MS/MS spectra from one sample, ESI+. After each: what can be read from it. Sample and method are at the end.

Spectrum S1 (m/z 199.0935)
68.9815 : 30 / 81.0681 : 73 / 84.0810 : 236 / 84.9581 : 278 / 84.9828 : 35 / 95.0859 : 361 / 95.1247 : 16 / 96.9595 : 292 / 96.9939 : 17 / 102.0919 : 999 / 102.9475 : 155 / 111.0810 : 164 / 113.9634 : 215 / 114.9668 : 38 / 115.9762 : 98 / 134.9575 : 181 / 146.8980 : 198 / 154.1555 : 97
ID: Formula: undetermined. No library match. tR 391 s.

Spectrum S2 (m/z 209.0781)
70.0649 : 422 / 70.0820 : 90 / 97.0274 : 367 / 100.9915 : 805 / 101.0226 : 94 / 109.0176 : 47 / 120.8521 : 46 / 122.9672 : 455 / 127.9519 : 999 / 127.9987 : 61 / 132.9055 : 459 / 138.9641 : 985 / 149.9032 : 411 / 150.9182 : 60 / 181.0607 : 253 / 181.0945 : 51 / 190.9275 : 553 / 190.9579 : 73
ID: Formula: undetermined. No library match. tR 393 s.

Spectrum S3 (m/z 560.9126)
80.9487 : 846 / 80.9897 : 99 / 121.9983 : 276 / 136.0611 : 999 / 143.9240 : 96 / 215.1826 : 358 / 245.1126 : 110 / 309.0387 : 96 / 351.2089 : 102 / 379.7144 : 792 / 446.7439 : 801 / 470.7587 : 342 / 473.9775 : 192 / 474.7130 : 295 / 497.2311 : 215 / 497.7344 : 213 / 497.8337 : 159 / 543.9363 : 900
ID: Likely inorganic or metal-containing ion. tR 402 s.

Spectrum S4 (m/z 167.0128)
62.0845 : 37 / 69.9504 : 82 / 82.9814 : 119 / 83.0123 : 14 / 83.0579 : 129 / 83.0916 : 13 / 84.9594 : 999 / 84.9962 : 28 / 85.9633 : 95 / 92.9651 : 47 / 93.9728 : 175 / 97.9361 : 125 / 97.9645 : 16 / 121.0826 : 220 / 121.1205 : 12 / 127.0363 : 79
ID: Likely inorganic or metal-containing ion. tR 405 s.

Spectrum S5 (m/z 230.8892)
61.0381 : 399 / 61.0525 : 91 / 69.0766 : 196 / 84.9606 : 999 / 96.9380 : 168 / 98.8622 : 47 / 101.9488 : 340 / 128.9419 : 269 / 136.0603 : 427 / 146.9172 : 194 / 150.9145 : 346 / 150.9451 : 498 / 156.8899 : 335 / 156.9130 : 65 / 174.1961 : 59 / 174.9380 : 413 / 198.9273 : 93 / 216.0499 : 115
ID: Likely inorganic or metal-containing ion. tR 410 s.

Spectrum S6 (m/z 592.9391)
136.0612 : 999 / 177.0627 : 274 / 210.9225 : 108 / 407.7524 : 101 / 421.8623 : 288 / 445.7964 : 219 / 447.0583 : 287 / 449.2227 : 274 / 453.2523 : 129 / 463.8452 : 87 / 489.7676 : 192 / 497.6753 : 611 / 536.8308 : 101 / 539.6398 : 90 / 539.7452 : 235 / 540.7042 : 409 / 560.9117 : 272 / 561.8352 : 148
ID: Likely inorganic or metal-containing ion. tR 412 s.

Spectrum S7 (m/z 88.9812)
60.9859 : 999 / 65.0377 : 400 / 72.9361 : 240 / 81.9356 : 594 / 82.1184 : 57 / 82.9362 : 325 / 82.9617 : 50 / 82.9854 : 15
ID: Precursor loses CO to 60.9859. Formula: undetermined. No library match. tR 416 s.

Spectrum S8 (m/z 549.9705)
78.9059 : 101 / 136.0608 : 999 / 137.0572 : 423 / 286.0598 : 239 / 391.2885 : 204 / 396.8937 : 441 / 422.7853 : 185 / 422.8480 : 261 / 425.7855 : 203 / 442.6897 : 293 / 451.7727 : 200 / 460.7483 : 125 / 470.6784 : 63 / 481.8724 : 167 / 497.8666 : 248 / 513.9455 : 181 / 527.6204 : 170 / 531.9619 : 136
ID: Likely inorganic or metal-containing ion. tR 418 s.

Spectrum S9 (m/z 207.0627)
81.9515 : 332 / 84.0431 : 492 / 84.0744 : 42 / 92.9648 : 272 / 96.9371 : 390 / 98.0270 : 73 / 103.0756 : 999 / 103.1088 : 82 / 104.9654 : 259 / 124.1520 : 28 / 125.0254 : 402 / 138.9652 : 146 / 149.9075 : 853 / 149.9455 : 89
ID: Ion formula probably C9H12NaO4+. Some main peaks are unassigned, so the spectrum may be mixed. tR 418 s.

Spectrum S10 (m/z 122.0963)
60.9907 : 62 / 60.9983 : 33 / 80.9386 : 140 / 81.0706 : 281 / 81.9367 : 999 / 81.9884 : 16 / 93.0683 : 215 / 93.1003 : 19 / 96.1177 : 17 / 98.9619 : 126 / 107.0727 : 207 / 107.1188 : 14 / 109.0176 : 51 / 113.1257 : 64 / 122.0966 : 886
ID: Likely formula C8H11N ([M+H]+, ion C8H12N+). Some main peaks are unassigned, so the spectrum may be mixed. tR 420 s.

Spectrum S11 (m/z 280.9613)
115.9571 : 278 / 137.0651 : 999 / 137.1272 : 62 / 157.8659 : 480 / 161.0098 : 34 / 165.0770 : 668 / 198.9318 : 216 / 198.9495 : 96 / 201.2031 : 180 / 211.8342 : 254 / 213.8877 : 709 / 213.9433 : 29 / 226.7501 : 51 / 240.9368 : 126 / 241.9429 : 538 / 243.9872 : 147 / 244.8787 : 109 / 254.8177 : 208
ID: Likely inorganic or metal-containing ion. tR 421 s.

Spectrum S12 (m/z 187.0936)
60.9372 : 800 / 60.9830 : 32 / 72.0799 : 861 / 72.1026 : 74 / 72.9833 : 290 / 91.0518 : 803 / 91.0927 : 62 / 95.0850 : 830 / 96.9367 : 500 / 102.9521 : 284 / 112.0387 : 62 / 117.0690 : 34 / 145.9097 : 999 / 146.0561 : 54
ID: Formula: undetermined. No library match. tR 423 s.

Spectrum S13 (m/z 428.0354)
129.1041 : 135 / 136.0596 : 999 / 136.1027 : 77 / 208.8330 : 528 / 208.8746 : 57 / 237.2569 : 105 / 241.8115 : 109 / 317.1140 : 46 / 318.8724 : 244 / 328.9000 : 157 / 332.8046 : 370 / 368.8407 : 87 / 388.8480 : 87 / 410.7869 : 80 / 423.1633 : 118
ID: Composition C10H16N5O10P2+; not identified further. This scan alone may not settle the call. Some main peaks are unassigned, so the spectrum may be mixed. tR 426 s.

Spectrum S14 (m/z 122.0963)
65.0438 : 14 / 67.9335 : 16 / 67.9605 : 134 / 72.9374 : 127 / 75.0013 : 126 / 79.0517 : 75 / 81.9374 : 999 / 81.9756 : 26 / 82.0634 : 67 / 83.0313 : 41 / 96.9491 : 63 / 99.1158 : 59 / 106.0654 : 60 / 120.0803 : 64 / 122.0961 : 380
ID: Composition C8H12N+; not identified further. Some main peaks are unassigned, so the spectrum may be mixed. tR 450 s.

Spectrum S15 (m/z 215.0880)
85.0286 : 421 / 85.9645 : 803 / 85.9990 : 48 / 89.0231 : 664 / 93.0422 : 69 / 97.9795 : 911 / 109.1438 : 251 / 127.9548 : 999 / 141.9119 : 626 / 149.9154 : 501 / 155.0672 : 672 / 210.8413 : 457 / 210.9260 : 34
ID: Precursor loses C2H4O2 to 155.0672. Formula: undetermined. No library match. tR 459 s.

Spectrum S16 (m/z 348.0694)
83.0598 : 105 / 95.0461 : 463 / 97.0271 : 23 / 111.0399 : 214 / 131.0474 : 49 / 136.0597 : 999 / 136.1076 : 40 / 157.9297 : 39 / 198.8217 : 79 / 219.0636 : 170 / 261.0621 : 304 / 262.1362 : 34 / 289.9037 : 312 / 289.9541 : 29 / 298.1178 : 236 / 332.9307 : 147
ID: Ion formula probably C10H15N5O7P+. tR 462 s.
Possible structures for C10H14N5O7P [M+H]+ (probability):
- adenosine 5'-monophosphate, Nc1ncnc2c1ncn2C1OC(COP(=O)(O)O)C(O)C1O: 30%
- not listed: 70%
Fragment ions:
- 219.0636 = C6H12N4O3P+
- 136.0597 = C4H10NO4+
- 83.0598 = C4H7N2+

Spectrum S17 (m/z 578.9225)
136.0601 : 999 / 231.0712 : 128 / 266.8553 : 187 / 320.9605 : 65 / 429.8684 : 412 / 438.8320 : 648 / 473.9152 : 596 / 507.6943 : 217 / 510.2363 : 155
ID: Likely inorganic or metal-containing ion. tR 462 s.

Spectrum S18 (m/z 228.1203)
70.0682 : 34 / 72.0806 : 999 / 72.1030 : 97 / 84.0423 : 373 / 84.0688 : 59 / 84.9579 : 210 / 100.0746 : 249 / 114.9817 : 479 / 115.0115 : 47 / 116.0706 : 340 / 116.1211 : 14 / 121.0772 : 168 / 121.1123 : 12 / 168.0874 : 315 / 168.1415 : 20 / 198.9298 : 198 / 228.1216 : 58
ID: Formula: undetermined. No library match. tR 470 s.

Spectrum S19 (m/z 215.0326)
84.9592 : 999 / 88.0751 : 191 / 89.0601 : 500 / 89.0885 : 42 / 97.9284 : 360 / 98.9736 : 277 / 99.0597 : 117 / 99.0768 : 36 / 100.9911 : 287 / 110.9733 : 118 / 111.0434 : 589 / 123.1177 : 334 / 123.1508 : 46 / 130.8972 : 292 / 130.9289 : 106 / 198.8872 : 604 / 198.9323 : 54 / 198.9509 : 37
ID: Formula: undetermined. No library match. tR 470 s.

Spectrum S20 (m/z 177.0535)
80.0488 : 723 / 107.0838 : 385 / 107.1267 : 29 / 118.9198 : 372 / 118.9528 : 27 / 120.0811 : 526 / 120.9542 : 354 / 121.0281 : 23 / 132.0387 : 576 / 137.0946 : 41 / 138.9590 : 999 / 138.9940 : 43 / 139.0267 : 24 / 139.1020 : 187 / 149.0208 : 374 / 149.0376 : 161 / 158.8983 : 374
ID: Formula: undetermined. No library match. tR 478 s.

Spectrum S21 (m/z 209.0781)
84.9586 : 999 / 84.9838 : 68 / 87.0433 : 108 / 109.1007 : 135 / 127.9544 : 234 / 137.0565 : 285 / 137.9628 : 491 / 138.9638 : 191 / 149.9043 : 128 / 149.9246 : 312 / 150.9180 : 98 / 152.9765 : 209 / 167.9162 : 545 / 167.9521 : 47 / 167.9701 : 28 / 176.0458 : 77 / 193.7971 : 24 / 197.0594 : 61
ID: Formula: undetermined. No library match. tR 483 s.

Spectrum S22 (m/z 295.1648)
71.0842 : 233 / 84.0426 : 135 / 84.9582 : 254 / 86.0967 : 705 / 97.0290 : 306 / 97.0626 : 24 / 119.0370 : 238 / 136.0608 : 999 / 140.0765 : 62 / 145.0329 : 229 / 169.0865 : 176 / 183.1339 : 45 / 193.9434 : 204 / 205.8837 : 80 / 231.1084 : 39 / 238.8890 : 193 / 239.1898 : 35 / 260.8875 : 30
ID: [M+H]+ of C15H22N2O4; a weak lead is Ile-Tyr, CCC(C)C(N)C(=O)NC(Cc1ccc(O)cc1)C(=O)O or something close to it. This scan alone may not settle the call. tR 494 s.
Possible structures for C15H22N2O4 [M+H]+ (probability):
- H-Leu-Tyr-OH, CC(C)CC(N)C(=O)NC(Cc1ccc(O)cc1)C(=O)O: 27%
- Ile-Tyr, CCC(C)C(N)C(=O)NC(Cc1ccc(O)cc1)C(=O)O: 11%
- not listed: 62%
Fragment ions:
- 169.0865 = C9H13O3+
- 136.0608 = C4H10NO4+
- 119.0370 = C7H5NO+•
- 97.0290 = C5H5O2+
- 86.0967 = C5H12N+

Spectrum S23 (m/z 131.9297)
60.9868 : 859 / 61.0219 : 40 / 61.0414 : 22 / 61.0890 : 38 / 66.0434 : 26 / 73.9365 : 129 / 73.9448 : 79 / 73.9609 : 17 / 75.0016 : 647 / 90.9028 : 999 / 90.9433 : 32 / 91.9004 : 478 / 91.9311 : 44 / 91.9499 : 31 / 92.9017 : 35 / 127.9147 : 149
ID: Likely inorganic or metal-containing ion. tR 497 s.

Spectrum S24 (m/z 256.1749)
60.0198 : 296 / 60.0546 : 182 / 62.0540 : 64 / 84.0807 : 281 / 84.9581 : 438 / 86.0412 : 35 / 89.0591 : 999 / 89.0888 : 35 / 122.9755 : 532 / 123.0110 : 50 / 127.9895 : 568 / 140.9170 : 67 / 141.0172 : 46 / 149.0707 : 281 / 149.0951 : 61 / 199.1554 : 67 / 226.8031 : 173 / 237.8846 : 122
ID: Ion formula probably C10H26NO6+. This scan alone may not settle the call. Some main peaks are unassigned, so the spectrum may be mixed. tR 500 s.

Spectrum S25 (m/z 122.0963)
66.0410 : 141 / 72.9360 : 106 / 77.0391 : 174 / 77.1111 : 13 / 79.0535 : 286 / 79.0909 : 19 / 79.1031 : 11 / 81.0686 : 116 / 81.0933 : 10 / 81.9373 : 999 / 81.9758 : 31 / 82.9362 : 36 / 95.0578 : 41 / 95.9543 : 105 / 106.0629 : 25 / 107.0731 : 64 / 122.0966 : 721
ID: Composition C8H12N+; not identified further. Some main peaks are unassigned, so the spectrum may be mixed. tR 510 s.

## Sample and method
Species: Homo sapiens
MS platform: 6540 Q-TOF LC/MS
Study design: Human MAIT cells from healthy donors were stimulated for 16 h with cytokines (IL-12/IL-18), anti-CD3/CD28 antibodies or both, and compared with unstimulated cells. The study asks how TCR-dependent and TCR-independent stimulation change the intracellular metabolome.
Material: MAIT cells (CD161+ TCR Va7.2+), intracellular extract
Treatment: IL-12/IL-18 cytokines
Time: 16 h
Title: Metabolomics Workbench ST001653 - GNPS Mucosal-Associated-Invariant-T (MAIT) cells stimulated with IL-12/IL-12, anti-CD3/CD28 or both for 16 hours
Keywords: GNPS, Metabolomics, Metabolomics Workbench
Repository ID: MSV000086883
